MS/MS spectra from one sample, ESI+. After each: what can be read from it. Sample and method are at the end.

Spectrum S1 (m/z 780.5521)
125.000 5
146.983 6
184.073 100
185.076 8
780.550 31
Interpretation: Ion C44H79NO8P+, likely [M+H]+ of C44H78NO8P; structure open. Likely class: Glycerophospholipids. This scan alone may not settle the call. Retention time: 780 s.

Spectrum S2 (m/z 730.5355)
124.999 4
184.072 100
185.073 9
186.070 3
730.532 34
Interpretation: Ion C40H77NO8P+, likely [M+H]+ of C40H76NO8P; structure open. Likely class: Glycerophospholipids. Retention time: 800 s.

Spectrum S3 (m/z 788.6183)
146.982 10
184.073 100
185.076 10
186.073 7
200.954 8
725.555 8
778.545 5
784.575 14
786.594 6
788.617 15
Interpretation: Best ion formula, uncertain: C44H87NO8P+. This scan alone may not settle the call. Retention time: 939 s.

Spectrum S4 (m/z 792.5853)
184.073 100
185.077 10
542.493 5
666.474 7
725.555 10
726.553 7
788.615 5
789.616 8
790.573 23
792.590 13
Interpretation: Tentatively the lipid PC O-38:6 (C46H82NO7P, [M+H]+). This scan alone may not settle the call. Retention time: 945 s.
Annotated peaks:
542.493 = C36H64NO2+
726.553 = C45H77NO4P+
792.590 = C46H83NO7P+ precursor

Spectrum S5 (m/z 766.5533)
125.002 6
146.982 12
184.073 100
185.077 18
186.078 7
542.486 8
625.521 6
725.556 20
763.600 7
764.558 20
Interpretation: Best ion formula, uncertain: C40H81NO10P+. This scan alone may not settle the call. Retention time: 945 s.
Annotated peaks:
625.521 = C34H74O7P+

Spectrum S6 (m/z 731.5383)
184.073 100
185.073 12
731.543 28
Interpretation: Best ion formula, uncertain: C39H76N2O8P+. Retention time: 952 s.

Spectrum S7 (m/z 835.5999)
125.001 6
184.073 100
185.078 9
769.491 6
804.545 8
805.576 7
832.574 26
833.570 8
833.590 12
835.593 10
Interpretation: Tentatively the lipid PC 40:6 (C48H84NO8P, [M+H]+). The selected precursor is its M+1 isotope peak. Retention time: 953 s.

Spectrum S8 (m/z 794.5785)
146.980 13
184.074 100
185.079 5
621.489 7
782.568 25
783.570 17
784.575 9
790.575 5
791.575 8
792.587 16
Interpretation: Tentatively the lipid PC 34:1;O2 (C42H82NO10P, [M+H]+). The selected precursor is its M+2 isotope peak. Retention time: 960 s.

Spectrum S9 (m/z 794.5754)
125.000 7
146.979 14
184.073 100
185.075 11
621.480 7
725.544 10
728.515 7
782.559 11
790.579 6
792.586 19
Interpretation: Ion C45H81NO8P+, likely [M+H]+ of C45H80NO8P; structure open. Likely class: Glycerophospholipids. This scan alone may not settle the call. Retention time: 962 s.
Annotated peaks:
621.480 = C34H70O7P+
725.544 = C42H78O7P+
728.515 = C40H75NO8P+

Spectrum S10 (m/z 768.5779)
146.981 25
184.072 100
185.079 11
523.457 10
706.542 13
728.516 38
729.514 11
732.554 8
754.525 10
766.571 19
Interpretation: Best ion formula, uncertain: C44H81NO7P+. The selected precursor is its M+2 isotope peak. Retention time: 965 s.

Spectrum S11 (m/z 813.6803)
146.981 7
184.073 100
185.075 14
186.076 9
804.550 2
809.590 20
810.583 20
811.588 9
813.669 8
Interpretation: Ion C47H94N2O6P+, likely [M+H]+ of C47H93N2O6P; structure open. Likely class: Sphingolipids. Retention time: 966 s.

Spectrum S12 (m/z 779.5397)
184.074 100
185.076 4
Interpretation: Probably PC 36:6, C44H76NO8P, as [M+H]+. The selected precursor is its M+1 isotope peak. Retention time: 967 s.

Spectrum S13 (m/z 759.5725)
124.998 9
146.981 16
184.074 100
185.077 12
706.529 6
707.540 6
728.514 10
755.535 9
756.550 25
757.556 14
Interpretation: Lipid PC 34:2 (C42H80NO8P, [M+H]+); chains and positions are not fixed. The selected precursor is its M+1 isotope peak. Retention time: 971 s.

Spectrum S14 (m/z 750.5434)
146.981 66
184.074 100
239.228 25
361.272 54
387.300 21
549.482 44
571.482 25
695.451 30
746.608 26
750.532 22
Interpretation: Ion C43H77NO7P+, likely [M+H-H2O]+ of C43H78NO8P; structure open. Likely class: Glycerophospholipids. Retention time: 973 s.
Annotated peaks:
361.272 = C23H37O3+
387.300 = C22H44O3P+

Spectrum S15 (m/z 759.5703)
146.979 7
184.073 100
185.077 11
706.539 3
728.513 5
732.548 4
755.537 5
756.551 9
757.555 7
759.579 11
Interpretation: Tentatively the lipid PC 34:2 (C42H80NO8P, [M+H]+). The selected precursor is its M+1 isotope peak. Retention time: 974 s.

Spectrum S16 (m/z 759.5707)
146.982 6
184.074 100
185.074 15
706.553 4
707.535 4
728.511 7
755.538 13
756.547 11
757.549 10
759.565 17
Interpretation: Probably PC 34:2, C42H80NO8P, as [M+H]+. The selected precursor is its M+1 isotope peak. Retention time: 975 s.

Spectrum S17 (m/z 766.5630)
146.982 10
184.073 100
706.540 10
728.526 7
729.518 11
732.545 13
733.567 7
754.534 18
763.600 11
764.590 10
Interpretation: Ion C40H81NO10P+, likely [M+H]+ of C40H80NO10P; structure open. Likely class: Glycerophospholipids. This scan alone may not settle the call. Retention time: 980 s.
Annotated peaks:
706.540 = C38H77NO8P+

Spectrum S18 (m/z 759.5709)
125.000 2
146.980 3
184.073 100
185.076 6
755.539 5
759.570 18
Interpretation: Probably PC 34:2, C42H80NO8P, as [M+H]+. The selected precursor is its M+1 isotope peak. Retention time: 982 s.

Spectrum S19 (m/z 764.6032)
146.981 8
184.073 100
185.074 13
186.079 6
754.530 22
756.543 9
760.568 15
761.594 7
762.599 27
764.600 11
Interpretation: Tentatively the lipid PC 34:0 (C42H84NO8P, [M+H]+). The selected precursor is its M+2 isotope peak. Retention time: 984 s.

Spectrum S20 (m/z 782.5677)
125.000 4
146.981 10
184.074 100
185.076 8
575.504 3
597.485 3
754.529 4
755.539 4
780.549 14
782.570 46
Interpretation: Best ion formula, uncertain: C44H81NO8P+. Retention time: 991 s.

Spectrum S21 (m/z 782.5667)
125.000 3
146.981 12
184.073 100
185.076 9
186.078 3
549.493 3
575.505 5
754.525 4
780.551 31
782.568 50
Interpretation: Best ion formula, uncertain: C44H81NO8P+. Likely class: Glycerophospholipids. Retention time: 992 s.
Annotated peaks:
575.505 = C37H67O4+
782.568 = C44H81NO8P+ precursor

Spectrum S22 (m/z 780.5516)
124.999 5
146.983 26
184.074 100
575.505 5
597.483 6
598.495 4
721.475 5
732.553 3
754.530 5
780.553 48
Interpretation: Best ion formula, uncertain: C42H80NNaO8P+. Retention time: 995 s.
Annotated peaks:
721.475 = C39H71NaO8P+
780.553 = C42H80NNaO8P+ precursor

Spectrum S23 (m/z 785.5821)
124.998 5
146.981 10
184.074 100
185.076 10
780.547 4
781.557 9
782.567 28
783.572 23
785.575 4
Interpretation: Best ion formula, uncertain: C43H82N2O8P+. This ion alone may not settle the call. Retention time: 996 s.

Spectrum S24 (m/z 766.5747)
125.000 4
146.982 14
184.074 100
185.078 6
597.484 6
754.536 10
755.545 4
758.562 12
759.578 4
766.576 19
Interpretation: Best ion formula, uncertain: C44H81NO7P+. Likely class: Glycerophospholipids. Retention time: 1002 s.

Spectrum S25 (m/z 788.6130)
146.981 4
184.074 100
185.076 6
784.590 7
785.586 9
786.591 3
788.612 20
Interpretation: Ion C44H87NO8P+, likely [M+H]+ of C44H86NO8P; structure open. Likely class: Glycerophospholipids. This scan alone may not settle the call. Retention time: 1005 s.

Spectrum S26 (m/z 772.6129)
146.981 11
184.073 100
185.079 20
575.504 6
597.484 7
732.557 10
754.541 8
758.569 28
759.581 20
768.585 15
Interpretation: Best ion formula, uncertain: C44H87NO7P+. Retention time: 1008 s.

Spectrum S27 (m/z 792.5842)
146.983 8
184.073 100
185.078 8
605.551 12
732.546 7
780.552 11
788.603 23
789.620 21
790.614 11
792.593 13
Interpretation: Ion C46H83NO7P+, likely [M+H]+ of C46H82NO7P; structure open. Likely class: Glycerophospholipids. Retention time: 1009 s.
Annotated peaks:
605.551 = C39H73O4+
792.593 = C46H83NO7P+ precursor

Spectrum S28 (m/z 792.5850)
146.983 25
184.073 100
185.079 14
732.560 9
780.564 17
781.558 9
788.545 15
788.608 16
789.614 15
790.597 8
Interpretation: Ion C46H83NO7P+, likely [M+H]+ of C46H82NO7P; structure open. Retention time: 1011 s.

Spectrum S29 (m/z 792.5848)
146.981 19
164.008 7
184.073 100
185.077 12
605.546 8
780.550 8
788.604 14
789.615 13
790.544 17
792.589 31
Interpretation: Probably PC O-38:6, C46H82NO7P, as [M+H]+. This scan alone may not settle the call. Retention time: 1025 s.

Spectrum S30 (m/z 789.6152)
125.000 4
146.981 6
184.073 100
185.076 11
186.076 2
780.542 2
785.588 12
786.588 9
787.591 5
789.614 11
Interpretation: Tentatively the lipid PC 36:1 (C44H86NO8P, [M+H]+). The selected precursor is its M+1 isotope peak. Retention time: 1025 s.

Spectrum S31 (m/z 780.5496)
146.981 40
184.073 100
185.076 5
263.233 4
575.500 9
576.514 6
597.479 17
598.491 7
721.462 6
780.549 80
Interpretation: Best ion formula, uncertain: C42H80NNaO8P+. Likely class: Glycerophospholipids. Retention time: 1028 s.
Annotated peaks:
263.233 = C16H32NaO+
780.549 = C42H80NNaO8P+ precursor

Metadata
Sample origin: Homo sapiens
Acquired on: maXis
Preparation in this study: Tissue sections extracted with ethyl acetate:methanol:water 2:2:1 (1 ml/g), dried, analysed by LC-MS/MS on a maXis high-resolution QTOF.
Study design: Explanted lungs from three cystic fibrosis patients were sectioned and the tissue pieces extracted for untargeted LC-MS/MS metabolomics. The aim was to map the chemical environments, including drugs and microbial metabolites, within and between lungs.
Extract: ethyl acetate:methanol:water 2:2:1
Material: lung tissue
Clinical group: cystic fibrosis
Project: Cystic Fibrosis Human lung tissue
Tags: cystic fibrosis, human tissue, lung
Repository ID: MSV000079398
